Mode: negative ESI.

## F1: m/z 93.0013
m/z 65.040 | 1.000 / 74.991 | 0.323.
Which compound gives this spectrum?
Best ion formula, uncertain: C2H5O2S-. Another ion of the same compound would help confirm this. The spectrum may be mixed. It comes off at 1531 s. CE 40.

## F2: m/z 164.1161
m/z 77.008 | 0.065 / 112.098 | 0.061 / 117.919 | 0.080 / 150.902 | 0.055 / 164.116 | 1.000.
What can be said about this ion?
Best ion formula, uncertain: C11H15O-. What was isolated is the M+1 isotope of that ion. It comes off at 1532 s. CE 40.

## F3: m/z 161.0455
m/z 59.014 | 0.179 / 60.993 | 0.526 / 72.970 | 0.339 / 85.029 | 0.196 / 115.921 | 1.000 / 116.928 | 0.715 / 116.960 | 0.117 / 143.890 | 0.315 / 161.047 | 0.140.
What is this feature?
Best ion formula, uncertain: C6H9O5-. The spectrum may be mixed. It comes off at 1532 s. CE 40.

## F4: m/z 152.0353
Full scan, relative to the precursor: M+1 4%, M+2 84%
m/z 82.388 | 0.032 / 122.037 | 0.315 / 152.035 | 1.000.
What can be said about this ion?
The ion is C7H6NO3-. This scan alone may not settle the call. It comes off at 1532 s. CE 40.

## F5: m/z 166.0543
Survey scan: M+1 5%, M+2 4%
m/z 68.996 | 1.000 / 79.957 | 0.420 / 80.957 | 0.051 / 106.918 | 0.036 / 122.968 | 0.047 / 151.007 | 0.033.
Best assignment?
Best ion formula, uncertain: C5H12NO3S-. This scan alone may not settle the call. Some main peaks are unassigned, so the spectrum may be mixed. It comes off at 1532 s. CE 40.

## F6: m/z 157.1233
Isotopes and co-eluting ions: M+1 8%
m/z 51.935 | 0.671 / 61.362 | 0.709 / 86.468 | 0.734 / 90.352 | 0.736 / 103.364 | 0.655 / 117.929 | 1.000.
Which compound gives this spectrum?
Best ion formula, uncertain: C9H17O2-. This scan alone may not settle the call. Some main peaks are unassigned, so the spectrum may be mixed. It comes off at 1532 s. CE 40.

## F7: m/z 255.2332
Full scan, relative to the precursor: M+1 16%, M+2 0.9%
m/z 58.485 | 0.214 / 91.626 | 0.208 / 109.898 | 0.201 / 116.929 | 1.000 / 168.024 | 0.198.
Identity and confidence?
Best ion formula, uncertain: C16H31O2-. Some main peaks are unassigned, so the spectrum may be mixed. It comes off at 1533 s. CE 40.

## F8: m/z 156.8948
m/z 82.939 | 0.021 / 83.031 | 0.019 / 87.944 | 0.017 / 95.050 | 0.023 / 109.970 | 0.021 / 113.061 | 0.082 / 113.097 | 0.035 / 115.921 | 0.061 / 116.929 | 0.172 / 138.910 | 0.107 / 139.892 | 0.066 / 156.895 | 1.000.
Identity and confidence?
Likely inorganic or metal-containing ion. Confidence 0.80. The spectrum may be mixed. It comes off at 1533 s. CE 40.

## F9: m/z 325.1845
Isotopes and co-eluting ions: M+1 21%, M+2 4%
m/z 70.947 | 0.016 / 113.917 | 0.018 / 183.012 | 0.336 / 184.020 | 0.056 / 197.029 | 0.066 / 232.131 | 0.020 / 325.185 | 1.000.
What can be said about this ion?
Tentatively 4-dodecan-6-ylbenzenesulfonic acid, CCCCCCC(CCCCC)c1ccc(S(=O)(=O)O)cc1 or a related isomer (C18H30O3S, [M-H]-). Class: Benzene and substituted derivatives. Confidence 0.52. It comes off at 1535 s. CE 40.
Structure candidates for C18H30O3S [M-H]-, most likely first: 4-dodecan-3-ylbenzenesulfonic acid, CCCCCCCCCC(CC)c1ccc(S(=O)(=O)O)cc1, p=0.30; 4-dodecan-2-ylbenzenesulfonic acid, CCCCCCCCCCC(C)c1ccc(S(=O)(=O)O)cc1, p=0.09; 4-dodecan-6-ylbenzenesulfonic acid, CCCCCCC(CCCCC)c1ccc(S(=O)(=O)O)cc1, p=0.03; 4-(4,6,8-trimethylnonan-3-yl)benzenesulfonic acid, CCC(c1ccc(S(=O)(=O)O)cc1)C(C)CC(C)CC(C)C, p=0.03; other, p=0.55
Peak formulas, by exact mass: m/z 183.012 C8H7O3S-; m/z 184.020 C8H8O3S-•; m/z 325.185 C18H29O3S- (precursor)

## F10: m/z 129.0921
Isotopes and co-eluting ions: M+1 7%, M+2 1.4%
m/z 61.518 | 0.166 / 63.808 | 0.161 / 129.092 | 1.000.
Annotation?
Best ion formula, uncertain: C7H13O2-. This scan alone may not settle the call. It comes off at 1536 s. CE 40.

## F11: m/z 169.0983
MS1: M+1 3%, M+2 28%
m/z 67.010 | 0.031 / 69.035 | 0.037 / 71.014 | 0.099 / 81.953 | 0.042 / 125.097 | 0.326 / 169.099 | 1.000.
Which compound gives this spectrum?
The ion is C8H13N2O2-. This scan alone may not settle the call. It comes off at 1536 s. CE 40.

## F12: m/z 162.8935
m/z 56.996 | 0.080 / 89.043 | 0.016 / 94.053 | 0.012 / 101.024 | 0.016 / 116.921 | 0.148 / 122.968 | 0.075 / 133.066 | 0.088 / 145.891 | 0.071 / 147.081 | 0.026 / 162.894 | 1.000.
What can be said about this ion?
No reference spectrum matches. Formula: undetermined. The spectrum may be mixed. It comes off at 1536 s. CE 40.

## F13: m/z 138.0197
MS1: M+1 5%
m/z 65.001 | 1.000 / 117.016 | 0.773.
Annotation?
Best ion formula, uncertain: C6H4NO3-. It comes off at 1536 s. CE 40.

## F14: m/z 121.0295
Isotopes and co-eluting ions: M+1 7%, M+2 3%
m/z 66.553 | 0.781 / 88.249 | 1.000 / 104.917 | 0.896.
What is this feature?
The ion is C7H5O2-. Possibly formed in the source. Some main peaks are unassigned, so the spectrum may be mixed. It comes off at 1536 s. CE 40.

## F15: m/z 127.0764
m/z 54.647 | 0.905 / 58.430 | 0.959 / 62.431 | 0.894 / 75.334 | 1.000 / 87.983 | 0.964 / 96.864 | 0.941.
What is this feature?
Best ion formula, uncertain: C7H11O2-. Possibly formed in the source. Some main peaks are unassigned, so the spectrum may be mixed. The spectrum may be mixed. It comes off at 1536 s. CE 40.

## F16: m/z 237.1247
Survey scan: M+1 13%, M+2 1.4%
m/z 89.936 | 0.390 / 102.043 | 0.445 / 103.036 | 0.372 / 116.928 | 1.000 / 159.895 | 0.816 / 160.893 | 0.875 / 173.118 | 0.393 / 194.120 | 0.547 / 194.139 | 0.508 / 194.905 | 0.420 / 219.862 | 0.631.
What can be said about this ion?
Ion C12H17N2O3-, likely [M-H]- of C12H18N2O3; structure open. Some main peaks are unassigned, so the spectrum may be mixed. It comes off at 1537 s. CE 40.

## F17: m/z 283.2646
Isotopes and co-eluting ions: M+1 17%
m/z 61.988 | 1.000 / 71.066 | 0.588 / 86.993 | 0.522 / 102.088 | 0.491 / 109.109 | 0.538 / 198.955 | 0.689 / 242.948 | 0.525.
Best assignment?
Best ion formula, uncertain: C18H35O2-. Some main peaks are unassigned, so the spectrum may be mixed. It comes off at 1537 s. CE 40.

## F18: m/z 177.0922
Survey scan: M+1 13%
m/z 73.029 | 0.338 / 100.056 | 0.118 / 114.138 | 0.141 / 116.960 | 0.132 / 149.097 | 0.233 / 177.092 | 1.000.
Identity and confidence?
Ion C11H13O2-, likely [M-H]- of C11H14O2; structure open. Confidence 0.88. It comes off at 1538 s. CE 40.
Peak formulas, by exact mass: m/z 73.029 C3H5O2-; m/z 149.097 C10H13O- loss of CO; m/z 177.092 C11H13O2- (precursor)

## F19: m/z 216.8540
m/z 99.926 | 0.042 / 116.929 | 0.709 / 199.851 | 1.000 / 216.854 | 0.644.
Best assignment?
Likely inorganic or metal-containing ion. Confidence 0.80. It comes off at 1538 s. CE 40.

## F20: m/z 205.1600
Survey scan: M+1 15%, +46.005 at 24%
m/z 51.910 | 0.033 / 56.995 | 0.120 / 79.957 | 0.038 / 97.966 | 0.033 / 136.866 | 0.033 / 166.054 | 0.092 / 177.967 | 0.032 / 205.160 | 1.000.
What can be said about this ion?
The ion is C14H21O-. This scan alone may not settle the call. It comes off at 1539 s. CE 40.

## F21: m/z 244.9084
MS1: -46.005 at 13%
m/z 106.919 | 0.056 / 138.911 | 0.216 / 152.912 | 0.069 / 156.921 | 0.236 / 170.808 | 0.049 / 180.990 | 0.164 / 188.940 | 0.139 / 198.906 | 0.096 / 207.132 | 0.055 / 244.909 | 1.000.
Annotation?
Likely inorganic or metal-containing ion. Confidence 0.80. It comes off at 1539 s. CE 40.

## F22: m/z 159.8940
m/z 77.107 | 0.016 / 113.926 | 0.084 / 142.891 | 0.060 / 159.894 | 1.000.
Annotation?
Likely inorganic or metal-containing ion. This scan alone may not settle the call. Confidence 0.78. It comes off at 1541 s. CE 40.

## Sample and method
MS platform: Thermo Q Exactive HF-X Orbitrap
Run type: pooled QC
Method: negative ion data-dependent MS/MS
This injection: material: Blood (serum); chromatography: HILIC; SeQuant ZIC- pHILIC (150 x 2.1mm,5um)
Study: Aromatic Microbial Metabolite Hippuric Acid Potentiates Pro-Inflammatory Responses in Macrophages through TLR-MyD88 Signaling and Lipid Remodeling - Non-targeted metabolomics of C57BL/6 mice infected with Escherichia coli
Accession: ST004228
